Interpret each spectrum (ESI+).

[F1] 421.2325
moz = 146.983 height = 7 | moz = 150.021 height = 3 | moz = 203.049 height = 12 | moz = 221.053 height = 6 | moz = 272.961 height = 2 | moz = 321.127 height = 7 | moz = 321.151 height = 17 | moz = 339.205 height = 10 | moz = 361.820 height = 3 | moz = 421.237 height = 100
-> Ion C18H39NaO7P+, likely [M+Na]+ of C18H39O7P; structure open. Retention 1842 s.

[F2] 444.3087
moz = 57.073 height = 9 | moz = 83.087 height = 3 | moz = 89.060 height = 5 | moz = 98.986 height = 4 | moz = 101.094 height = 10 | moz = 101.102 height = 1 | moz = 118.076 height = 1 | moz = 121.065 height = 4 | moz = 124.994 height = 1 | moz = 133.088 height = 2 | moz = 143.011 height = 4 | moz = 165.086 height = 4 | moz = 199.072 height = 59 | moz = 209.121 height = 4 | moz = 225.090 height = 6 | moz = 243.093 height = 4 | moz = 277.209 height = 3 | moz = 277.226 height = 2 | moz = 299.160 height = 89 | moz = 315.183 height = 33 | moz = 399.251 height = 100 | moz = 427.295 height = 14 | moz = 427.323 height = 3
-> Tentative composition C20H47NO7P+. This scan alone may not settle the call. Retention 1840 s.
Assigned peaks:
89.060 = C4H9O2+
121.065 = C8H9O+
143.011 = C2H8O5P+
199.072 = C6H16O5P+
299.160 = C12H28O6P+
399.251 = C18H40O7P+ (C2H7N lost)

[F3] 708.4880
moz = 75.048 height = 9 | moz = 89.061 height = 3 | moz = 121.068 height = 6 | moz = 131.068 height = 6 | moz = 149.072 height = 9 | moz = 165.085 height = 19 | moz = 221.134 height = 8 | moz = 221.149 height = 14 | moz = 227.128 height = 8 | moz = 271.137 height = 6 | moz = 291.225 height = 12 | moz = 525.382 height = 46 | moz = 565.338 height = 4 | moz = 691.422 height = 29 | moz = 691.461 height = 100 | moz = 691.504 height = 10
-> Ion formula C36H70NO12+; adduct and structure open. This scan alone may not settle the call. Retention 1822 s.

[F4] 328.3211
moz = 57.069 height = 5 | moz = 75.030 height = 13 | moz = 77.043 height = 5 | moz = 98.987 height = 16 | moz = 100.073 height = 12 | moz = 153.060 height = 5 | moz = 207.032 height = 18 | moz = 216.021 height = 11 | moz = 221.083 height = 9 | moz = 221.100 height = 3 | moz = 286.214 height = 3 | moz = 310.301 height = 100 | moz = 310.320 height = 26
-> Tentative composition C20H42NO2+. Some main peaks are unassigned, so the spectrum may be mixed. Retention 1842 s.

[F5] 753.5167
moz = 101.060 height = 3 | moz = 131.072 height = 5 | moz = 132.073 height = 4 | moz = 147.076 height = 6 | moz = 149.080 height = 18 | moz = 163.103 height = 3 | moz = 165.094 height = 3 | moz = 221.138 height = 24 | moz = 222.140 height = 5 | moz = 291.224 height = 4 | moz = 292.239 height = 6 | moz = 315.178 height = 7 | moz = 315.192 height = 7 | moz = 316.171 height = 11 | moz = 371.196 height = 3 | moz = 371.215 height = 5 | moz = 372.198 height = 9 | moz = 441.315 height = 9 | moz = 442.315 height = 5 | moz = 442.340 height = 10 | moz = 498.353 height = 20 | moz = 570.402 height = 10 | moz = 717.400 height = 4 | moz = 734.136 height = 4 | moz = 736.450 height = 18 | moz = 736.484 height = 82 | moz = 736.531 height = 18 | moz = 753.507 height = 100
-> Tentative composition C38H74NO13+. What was isolated is the M+1 isotope of that ion. Retention 1831 s.

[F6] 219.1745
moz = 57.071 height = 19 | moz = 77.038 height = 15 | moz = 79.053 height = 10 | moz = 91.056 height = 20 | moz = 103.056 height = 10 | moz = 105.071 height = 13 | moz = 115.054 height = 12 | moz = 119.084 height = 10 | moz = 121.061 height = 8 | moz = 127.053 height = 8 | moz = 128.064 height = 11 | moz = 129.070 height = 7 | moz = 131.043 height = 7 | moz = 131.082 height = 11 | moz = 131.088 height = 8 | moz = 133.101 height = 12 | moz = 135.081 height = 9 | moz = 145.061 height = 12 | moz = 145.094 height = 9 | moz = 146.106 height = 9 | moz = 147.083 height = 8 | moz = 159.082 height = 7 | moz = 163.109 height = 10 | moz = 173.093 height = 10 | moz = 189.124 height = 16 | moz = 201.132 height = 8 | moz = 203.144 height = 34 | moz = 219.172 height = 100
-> Low-mass fragments fit 133.101 C10H13+, 103.056 C8H7+. Retention 1840 s.

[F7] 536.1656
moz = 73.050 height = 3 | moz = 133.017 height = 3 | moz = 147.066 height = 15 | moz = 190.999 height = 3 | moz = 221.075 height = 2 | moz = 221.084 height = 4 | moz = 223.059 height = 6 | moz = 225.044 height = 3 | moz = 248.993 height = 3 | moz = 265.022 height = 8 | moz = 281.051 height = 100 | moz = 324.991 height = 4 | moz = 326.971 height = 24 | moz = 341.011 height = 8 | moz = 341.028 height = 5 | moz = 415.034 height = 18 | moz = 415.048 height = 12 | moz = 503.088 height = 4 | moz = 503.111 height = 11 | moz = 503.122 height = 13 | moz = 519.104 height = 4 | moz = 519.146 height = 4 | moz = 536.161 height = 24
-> Likely siloxane background ion. Retention 1791 s.

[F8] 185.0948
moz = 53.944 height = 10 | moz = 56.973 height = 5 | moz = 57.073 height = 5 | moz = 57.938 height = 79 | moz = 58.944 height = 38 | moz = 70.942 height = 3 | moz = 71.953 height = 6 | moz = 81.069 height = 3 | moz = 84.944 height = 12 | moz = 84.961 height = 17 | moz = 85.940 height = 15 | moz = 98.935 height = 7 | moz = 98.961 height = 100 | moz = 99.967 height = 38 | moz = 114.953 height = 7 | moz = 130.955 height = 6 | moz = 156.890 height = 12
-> Likely inorganic or metal-containing ion. Retention 1790 s.

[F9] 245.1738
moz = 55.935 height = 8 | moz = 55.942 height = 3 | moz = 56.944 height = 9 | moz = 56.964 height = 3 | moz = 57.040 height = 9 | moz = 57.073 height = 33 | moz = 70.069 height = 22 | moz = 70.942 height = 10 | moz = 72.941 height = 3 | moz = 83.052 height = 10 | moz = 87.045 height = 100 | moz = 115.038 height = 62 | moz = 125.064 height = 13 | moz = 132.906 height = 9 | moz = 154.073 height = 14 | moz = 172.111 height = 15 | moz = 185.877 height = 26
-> Tentative composition C13H25O4+. This scan alone may not settle the call. Retention 1793 s.

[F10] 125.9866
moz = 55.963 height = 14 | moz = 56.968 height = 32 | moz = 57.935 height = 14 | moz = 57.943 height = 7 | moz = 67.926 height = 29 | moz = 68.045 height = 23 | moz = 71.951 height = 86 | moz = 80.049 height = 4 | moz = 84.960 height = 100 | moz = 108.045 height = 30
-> Likely inorganic or metal-containing ion. Retention 1789 s.

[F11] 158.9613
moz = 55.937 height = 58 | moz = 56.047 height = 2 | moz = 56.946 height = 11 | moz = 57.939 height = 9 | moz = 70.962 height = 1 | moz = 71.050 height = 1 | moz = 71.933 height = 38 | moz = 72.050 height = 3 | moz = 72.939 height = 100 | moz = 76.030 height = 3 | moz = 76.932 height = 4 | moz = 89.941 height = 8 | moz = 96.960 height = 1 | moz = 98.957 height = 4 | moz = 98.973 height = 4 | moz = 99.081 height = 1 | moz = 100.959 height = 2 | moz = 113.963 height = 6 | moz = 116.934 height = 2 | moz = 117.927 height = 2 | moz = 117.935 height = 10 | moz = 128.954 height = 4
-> Likely inorganic or metal-containing ion. Retention 1789 s.

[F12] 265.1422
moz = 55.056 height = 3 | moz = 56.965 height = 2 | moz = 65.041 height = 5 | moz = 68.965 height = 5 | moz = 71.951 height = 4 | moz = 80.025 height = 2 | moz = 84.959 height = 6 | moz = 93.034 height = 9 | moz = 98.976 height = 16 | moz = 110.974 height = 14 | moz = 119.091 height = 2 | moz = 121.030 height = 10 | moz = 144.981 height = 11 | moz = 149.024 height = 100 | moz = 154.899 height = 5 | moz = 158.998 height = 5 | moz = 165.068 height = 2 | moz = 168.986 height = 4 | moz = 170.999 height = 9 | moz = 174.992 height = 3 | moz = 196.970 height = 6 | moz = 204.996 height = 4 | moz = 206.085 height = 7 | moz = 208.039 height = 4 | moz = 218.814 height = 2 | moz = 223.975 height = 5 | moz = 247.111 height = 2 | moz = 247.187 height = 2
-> Tentative composition C15H21O4+. Retention 1797 s.
Candidates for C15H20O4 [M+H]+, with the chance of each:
2-heptoxycarbonylbenzoic acid, CCCCCCCOC(=O)c1ccccc1C(=O)O (0.29)
2-(2-methylhexoxycarbonyl)benzoic acid, CCCCC(C)COC(=O)c1ccccc1C(=O)O (0.06)
1-O-ethyl 2-O-pentyl benzene-1,2-dicarboxylate, CCCCCOC(=O)c1ccccc1C(=O)OCC (0.03)
other (0.62)
Assigned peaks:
93.034 = C6H5O+
149.024 = C8H5O3+

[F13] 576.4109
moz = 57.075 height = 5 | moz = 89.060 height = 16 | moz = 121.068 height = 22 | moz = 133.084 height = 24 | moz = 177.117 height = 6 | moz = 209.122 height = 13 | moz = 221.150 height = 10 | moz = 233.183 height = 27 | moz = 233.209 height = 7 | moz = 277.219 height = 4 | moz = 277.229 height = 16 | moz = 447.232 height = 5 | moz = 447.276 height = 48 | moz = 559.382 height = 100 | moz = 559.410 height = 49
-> Ion formula C30H58NO9+; adduct and structure open. Class: Benzene and substituted derivatives. This scan alone may not settle the call. Retention 1841 s.
Assigned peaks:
89.060 = C4H9O2+
209.122 = C15H15N+•
559.382 = C30H55O9+ (NH3 lost)

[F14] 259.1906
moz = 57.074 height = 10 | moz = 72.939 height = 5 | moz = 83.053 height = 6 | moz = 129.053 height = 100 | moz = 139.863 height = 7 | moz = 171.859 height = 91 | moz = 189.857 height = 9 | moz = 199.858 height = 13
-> Tentative composition C14H27O4+. Some main peaks are unassigned, so the spectrum may be mixed. Retention 1836 s.

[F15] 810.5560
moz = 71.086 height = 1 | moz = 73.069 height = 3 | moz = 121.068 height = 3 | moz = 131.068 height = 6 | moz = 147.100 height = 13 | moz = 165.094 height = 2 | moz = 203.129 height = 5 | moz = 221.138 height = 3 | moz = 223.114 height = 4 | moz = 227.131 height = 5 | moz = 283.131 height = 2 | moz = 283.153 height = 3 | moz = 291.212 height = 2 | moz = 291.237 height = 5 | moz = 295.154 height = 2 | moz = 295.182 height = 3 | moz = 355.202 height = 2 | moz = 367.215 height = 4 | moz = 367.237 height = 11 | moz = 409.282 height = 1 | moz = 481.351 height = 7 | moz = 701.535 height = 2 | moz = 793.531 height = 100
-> Ion C41H80NO14+, likely [M+NH4]+ of C41H76O14; structure open. Retention 1815 s.
Assigned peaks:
203.129 = C10H19O4+
367.237 = C20H33NO5+•
793.531 = C41H77O14+ (NH3 lost)

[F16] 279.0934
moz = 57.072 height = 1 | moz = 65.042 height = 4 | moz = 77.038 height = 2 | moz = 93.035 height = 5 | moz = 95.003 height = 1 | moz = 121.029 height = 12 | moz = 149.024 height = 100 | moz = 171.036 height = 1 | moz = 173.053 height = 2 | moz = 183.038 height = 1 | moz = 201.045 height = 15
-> Ion formula C18H16OP+; adduct and structure open. Some main peaks are unassigned, so the spectrum may be mixed. Retention 1789 s.

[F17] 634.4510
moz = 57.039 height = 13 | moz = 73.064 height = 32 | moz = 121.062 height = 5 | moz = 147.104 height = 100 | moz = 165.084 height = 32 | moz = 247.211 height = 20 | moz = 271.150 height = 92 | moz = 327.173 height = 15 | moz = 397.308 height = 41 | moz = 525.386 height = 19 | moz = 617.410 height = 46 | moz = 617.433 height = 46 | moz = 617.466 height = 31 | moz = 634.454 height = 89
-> Ion formula C33H64NO10+; adduct and structure open. This scan alone may not settle the call. Retention 1851 s.
Assigned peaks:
73.064 = C4H9O+
271.150 = C21H19+
327.173 = C24H23O+
634.454 = precursor

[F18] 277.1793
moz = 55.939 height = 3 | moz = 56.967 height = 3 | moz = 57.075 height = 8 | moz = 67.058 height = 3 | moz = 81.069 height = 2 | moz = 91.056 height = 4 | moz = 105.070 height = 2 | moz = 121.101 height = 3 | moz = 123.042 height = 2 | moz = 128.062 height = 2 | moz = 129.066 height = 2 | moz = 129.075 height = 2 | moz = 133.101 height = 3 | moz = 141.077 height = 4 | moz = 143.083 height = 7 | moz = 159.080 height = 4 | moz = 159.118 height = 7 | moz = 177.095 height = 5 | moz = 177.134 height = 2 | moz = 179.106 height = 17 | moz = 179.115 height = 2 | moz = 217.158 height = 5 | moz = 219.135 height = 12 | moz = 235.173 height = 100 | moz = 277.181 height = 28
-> Ion formula C17H25O3+; adduct and structure open. This scan alone may not settle the call. Some main peaks are unassigned, so the spectrum may be mixed. Retention 1828 s.

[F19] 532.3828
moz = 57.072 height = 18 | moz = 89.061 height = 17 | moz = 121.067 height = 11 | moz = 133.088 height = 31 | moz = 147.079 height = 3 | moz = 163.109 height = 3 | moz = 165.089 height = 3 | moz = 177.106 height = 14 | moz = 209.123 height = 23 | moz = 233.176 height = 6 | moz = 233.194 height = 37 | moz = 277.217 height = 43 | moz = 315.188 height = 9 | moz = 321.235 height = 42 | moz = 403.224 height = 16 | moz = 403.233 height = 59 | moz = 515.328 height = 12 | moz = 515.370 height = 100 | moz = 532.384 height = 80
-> Ion formula C28H54NO8+; adduct and structure open. This scan alone may not settle the call. Retention 1841 s.

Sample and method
Source given for the study: vinegar
Instrument: Agilent 5977B,  TripleTOF5600
Material: commercial vinegar
Dataset: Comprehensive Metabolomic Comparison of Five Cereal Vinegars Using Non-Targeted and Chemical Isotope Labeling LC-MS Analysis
Tags: GC-MS, LC-MS
